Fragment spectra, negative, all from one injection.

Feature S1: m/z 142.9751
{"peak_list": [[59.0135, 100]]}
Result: Ion formula probably C2H4ClO5-. Another ion of the same compound would help confirm this. The spectrum may be mixed. RT = 22.2 min CE 35.

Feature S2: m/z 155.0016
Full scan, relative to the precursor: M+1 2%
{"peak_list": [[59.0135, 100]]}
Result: Ion formula probably C3H7O5S-. The call may need more than this one scan. RT = 22.2 min CE 35.
Structure candidates for C3H8O5S [M-H]-, most likely first: LLQ, O=S(=O)(O)CC(O)CO 45%; 2,2-dihydroxypropane-1-sulfonic acid, CC(O)(O)CS(=O)(=O)O 3%; none of these 52%
Assigned peaks: m/z 59.0135 C2H3O2- (loss of CH4O3S)

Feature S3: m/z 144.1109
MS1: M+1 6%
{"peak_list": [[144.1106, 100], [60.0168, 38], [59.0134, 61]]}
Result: Ion formula C8H15O2-; adduct and structure open. What was isolated is the M+1 isotope of that ion. RT = 22.2 min CE 35.

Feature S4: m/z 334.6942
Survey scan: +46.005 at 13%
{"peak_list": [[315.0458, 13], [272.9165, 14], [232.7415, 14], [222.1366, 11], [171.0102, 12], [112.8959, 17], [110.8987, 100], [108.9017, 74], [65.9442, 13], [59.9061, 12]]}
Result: Likely inorganic or metal-containing ion. RT = 22.2 min CE 35.

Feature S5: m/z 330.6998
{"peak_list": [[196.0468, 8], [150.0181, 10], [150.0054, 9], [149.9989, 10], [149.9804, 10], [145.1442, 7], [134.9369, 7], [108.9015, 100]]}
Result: Likely inorganic or metal-containing ion. This scan alone may not settle the call. RT = 22.2 min CE 35.

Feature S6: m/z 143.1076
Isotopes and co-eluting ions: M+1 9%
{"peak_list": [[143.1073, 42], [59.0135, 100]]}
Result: Likely formula C8H16O2 ([M-H]-, ion C8H15O2-). RT = 22.2 min CE 35.
Structure candidates for C8H16O2 [M-H]-, most likely first: Hexyl acetate, CCCCCCOC(C)=O 25%; none of these 75%
Assigned peaks: m/z 59.0135 C2H3O2- (loss of C6H12); m/z 143.1073 C8H15O2- precursor

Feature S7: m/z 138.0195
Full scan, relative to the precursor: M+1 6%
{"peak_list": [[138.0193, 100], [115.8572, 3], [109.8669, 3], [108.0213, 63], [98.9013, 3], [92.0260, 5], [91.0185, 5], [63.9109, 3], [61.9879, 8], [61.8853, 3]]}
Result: Ion formula C6H4NO3-; adduct and structure open. RT = 22.2 min CE 35.

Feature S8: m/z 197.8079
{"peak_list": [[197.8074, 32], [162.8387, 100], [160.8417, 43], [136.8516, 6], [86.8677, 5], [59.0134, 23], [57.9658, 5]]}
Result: Likely inorganic or metal-containing ion. RT = 22.2 min CE 35.

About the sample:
Sample origin: Vibrio cholerae
Instrument: Thermo Fusion Orbitrap
Strain: N16961 background
Method: hilic neg
Genotype: wild type
Material: bacterial cells
Sample metadata: sample source: Bacterial origin
Title: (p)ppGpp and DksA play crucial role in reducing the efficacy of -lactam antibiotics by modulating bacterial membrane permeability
